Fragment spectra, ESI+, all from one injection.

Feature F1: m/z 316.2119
m/z 102.0910 ... 100 "C5H12NO+", 123.1163 ... 31 "C9H15+ (C7H15NO5 lost)", 316.2133 ... 25 "precursor", 81.0705 ... 14 "C6H9+", 128.1064 ... 13 "C7H14NO+ (C9H16O4 lost)", 115.0384 ... 9 "C5H7O3+", 84.0808 ... 6 "C5H10N+", 159.1121 ... 5, 103.0958 ... 4, 153.0616 ... 4, 124.1178 ... 3, 123.0428 ... 3, 314.2317 ... 3, 130.0905 ... 3, 173.0591 ... 3, 86.0972 ... 3, 149.0508 ... 3
Likely formula C16H29NO5 ([M+H]+, ion C16H30NO5+). Class: Fatty Acyls. Elutes at 151 s.
Ranked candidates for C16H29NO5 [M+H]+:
  COC(=O)CCC(=O)OCCN1C(C)(C)CC(O)CC1(C)C, p=11%
  CC1(C)CC(OC(=O)CCCC(=O)O)CC(C)(C)N1CCO (in silico), p=3%
  COC(=O)CCC(=O)OC1CC(C)(C)N(CCO)C(C)(C)C1 (in silico), p=3%
  something else, p=83%

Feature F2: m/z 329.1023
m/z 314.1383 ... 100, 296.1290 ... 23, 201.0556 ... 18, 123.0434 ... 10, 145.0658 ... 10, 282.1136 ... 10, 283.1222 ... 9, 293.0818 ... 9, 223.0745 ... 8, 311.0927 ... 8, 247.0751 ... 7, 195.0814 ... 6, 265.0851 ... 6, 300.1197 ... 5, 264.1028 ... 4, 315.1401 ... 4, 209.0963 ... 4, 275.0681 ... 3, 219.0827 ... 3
Likely formula C18H16O6 ([M+H]+, ion C18H17O6+). Much of the strong signal is not assigned to this ion. Elutes at 152 s.

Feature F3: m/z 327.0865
m/z 263.0714 ... 100 "C17H11O3+ (CH2O2 + H2O lost)", 281.0832 ... 24, 264.0755 ... 22, 235.0754 ... 16 "C16H11O2+ (C2H4O4 lost)", 237.0936 ... 13, 207.0780 ... 12, 253.0862 ... 12 "C16H13O3+ (C2H2O3 lost)", 265.0804 ... 12, 211.0765 ... 12 "C14H11O2+ (C4H4O4 lost)", 279.0662 ... 9 "C17H11O4+ (CH4O2 lost)", 219.0805 ... 8 "C16H11O+ (C2H4O5 lost)", 183.0810 ... 8 "C13H11O+ (C5H4O5 lost)", 291.0684 ... 6, 152.0710 ... 6, 123.0414 ... 6, 107.0487 ... 6 "C7H7O+", 147.0464 ... 6, 207.1071 ... 5, 137.0219 ... 5, 217.0618 ... 5, 209.0942 ... 5, 266.0850 ... 5, 177.0636 ... 4, 206.0716 ... 4, 282.0818 ... 4, 131.0450 ... 4, 128.0447 ... 4, 192.0945 ... 4
Composition C18H15O6+; not identified further. This scan alone may not settle the call. Elutes at 179 s.

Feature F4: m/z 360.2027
m/z 128.0707 ... 100 "C6H10NO2+", 156.0654 ... 34 "C7H10NO3+", 174.0759 ... 12 "C7H12NO4+ (C10H18O3 lost)", 101.0593 ... 8 "C5H9O2+", 264.1610 ... 7, 129.0727 ... 6, 138.0564 ... 5, 175.0792 ... 5, 110.0605 ... 5 "C6H8NO+", 82.0649 ... 4 "C5H8N+", 123.0793 ... 4 "C8H11O+", 358.2278 ... 4, 183.1138 ... 4, 327.1001 ... 3, 230.0805 ... 3, 236.1696 ... 3, 344.2108 ... 3
Likely formula C17H29NO7 ([M+H]+, ion C17H30NO7+). Elutes at 188 s.

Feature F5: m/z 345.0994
m/z 263.0712 ... 100 "C17H11O3+ (CH6O4 lost)", 281.0811 ... 55 "C17H13O4+ (CH2O2 + H2O lost)", 253.0862 ... 37 "C16H13O3+ (C2H4O4 lost)", 235.0741 ... 34 "C16H11O2+ (C2H6O5 lost)", 264.0726 ... 24, 145.0493 ... 21 "C6H9O4+", 123.0445 ... 20 "C7H7O2+", 107.0494 ... 15 "C7H7O+", 265.0833 ... 15, 202.1073 ... 13, 147.0436 ... 13 "C9H7O2+ (C9H10O5 lost)", 211.0762 ... 11 "C14H11O2+ (C4H6O5 lost)", 283.0977 ... 11 "C17H15O4+ (CH2O3 lost)", 282.0849 ... 10, 257.0796 ... 9 "C15H13O4+ (C3H4O3 lost)", 249.0552 ... 9 "C16H9O3+ (C2H8O4 lost)", 131.0811 ... 9, 239.0699 ... 8 "C15H11O3+ (C3H6O4 lost)", 197.0604 ... 8 "C13H9O2+ (C5H8O5 lost)", 309.0752 ... 8 "C18H13O5+ (2 H2O lost)", 124.0468 ... 8, 160.0416 ... 8, 137.0212 ... 7, 236.0777 ... 7, 137.0947 ... 7, 178.0527 ... 7, 269.0823 ... 7 "C16H13O4+ (C2H4O3 lost)", 91.0530 ... 7 "C7H7+"
Best ion formula, uncertain: C18H17O7+. Elutes at 182 s.

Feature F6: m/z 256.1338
m/z 148.0756 ... 100 "C9H10NO+ (C7H8O lost)", 107.0485 ... 29 "C7H7O+ (C9H11NO lost)", 145.0650 ... 17 "C10H9O+ (C6H9NO lost)", 254.1150 ... 12, 149.0814 ... 12, 138.0179 ... 9, 121.0667 ... 8, 221.0996 ... 7, 237.0849 ... 7, 238.0706 ... 7, 133.0513 ... 7, 240.1036 ... 6, 183.0781 ... 6, 220.1750 ... 6, 239.1032 ... 5, 155.0596 ... 5, 219.0778 ... 5, 147.0709 ... 5, 132.0789 ... 5, 137.0332 ... 5, 79.0547 ... 5 "C6H7+ (C10H11NO2 lost)", 124.0505 ... 4
Best ion formula, uncertain: C16H18NO2+. This scan alone may not settle the call. Elutes at 157 s.
Ranked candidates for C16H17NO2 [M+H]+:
  Oc1ccc(CC2NCCc3cc(O)ccc32)cc1, p=21%
  Oc1cccc(CC2NCCc3cc(O)ccc32)c1, p=3%
  Oc1ccc(CC2NCCc3ccc(O)cc32)cc1 (in silico), p=3%
  something else, p=73%

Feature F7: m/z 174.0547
m/z 128.0490 ... 100 "C9H6N+ (CH2O2 lost)", 146.0594 ... 38 "C9H8NO+ (CO lost)", 129.0508 ... 14, 147.0624 ... 6
Tentatively 2-quinolinecarboxylic acid, O=C(O)c1ccc2ccccc2n1 (C10H7NO2, [M+H]+). Elutes at 83 s.
Ranked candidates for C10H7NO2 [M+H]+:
  2-quinolinecarboxylic acid, O=C(O)c1ccc2ccccc2n1, p=64%
  something else, p=36%

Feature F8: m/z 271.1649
m/z 271.1649 ... 100 "precursor", 149.0797 ... 19 "C6H13O4+ (C7H10N2 lost)", 136.0734 ... 15, 148.0741 ... 11, 108.0794 ... 9, 154.0854 ... 6 "C8H12NO2+ (C5H11NO2 lost)", 147.0402 ... 5 "C4H7N2O4+ (C9H16 lost)", 126.0920 ... 5 "C7H12NO+ (C6H11NO3 lost)"
Likely formula C13H22N2O4 ([M+H]+, ion C13H23N2O4+). This scan alone may not settle the call. Elutes at 139 s.

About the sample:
Species: Ceratotherium simum simum
Instrument: maXis
Preparation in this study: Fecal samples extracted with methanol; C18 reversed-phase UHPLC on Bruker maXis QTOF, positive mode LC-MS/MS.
Material: feces
Method: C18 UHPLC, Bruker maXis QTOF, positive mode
Extract: methanol
Dataset: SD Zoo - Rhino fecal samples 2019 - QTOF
